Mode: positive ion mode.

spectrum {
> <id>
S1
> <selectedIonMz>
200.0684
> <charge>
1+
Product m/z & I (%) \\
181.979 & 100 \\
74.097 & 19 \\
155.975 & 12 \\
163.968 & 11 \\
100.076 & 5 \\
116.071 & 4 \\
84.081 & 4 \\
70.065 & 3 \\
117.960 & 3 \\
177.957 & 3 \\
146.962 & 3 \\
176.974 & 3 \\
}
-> Tentative composition C7H15KNO3+. This ion alone may not settle the call. RT 0.3 min.

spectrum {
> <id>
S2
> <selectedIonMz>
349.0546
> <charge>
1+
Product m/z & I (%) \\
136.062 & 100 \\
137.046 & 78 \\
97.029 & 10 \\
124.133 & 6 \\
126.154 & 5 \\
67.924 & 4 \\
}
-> The ion is C10H14N4O8P+. This ion alone may not settle the call. RT 0.3 min.

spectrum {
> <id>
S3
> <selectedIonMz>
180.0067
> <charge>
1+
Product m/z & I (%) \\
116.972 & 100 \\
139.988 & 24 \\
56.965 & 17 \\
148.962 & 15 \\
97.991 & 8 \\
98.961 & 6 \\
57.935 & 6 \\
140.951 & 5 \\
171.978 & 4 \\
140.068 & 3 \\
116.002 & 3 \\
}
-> Likely inorganic or metal-containing ion. Estimated probability 0.80. RT 2.9 min.

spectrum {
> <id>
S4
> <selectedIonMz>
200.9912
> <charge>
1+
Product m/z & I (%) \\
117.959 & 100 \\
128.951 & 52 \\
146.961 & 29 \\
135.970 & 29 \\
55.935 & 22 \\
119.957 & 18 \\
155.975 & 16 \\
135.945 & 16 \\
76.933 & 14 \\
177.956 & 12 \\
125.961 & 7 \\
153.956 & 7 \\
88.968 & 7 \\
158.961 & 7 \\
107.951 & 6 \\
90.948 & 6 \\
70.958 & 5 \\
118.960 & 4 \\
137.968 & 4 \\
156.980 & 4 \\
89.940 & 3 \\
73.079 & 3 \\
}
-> Likely inorganic or metal-containing ion. Estimated probability 0.80. RT 3.6 min.

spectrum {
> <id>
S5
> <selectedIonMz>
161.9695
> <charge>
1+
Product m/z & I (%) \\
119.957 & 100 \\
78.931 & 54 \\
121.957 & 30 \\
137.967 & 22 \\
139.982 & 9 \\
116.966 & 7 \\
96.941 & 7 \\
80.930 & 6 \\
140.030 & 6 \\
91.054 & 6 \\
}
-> Likely inorganic or metal-containing ion. Estimated probability 0.80. RT 4.8 min.

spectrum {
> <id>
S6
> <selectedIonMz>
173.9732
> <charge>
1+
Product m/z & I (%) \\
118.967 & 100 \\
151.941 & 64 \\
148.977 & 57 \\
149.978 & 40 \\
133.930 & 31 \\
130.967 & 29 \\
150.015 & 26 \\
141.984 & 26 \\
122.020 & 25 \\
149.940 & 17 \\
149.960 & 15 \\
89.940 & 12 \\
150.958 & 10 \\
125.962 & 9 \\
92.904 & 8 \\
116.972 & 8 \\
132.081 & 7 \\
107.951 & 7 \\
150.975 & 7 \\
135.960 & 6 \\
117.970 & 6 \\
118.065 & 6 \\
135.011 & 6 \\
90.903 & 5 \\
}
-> Likely inorganic or metal-containing ion. Estimated probability 0.80. RT 6.7 min.

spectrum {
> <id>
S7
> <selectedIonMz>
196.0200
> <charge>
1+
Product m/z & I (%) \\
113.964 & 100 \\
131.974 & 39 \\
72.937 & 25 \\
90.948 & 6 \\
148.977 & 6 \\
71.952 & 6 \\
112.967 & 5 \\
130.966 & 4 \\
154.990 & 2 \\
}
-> Likely inorganic or metal-containing ion. Estimated probability 0.80. RT 6.7 min.

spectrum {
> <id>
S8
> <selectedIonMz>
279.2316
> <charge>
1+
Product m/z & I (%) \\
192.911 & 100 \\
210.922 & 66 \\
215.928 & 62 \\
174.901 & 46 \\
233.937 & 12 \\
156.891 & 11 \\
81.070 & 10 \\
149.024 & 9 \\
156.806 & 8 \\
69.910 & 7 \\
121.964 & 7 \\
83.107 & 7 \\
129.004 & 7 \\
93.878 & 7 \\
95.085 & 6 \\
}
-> The ion is C18H31O2+. A better scan would help confirm this. Much of the strong signal is not assigned to this ion. RT 7.0 min.

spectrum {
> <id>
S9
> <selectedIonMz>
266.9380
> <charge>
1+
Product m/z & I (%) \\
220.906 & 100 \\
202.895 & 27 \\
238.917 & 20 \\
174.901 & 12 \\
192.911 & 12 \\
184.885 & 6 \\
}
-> Likely inorganic or metal-containing ion. Estimated probability 0.80. RT 7.6 min.

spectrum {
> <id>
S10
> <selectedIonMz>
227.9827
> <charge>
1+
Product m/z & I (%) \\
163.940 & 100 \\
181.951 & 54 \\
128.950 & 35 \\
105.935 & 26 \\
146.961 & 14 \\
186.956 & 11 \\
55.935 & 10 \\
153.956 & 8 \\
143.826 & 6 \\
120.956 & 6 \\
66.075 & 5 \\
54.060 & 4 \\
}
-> Likely inorganic or metal-containing ion. Estimated probability 0.80. RT 12.0 min.

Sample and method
Sample origin: Mus musculus
Acquired on: Q Exactive
Study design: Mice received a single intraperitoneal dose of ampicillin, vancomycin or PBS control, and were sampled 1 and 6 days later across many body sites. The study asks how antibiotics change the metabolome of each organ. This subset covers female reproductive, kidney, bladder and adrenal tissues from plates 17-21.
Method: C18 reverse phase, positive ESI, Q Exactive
Sex: female
Extract: methanol-water (1:1)
Study: ABX 3D Mouse Plates 17-21
Keywords: Antibiotics, mouse models
Repository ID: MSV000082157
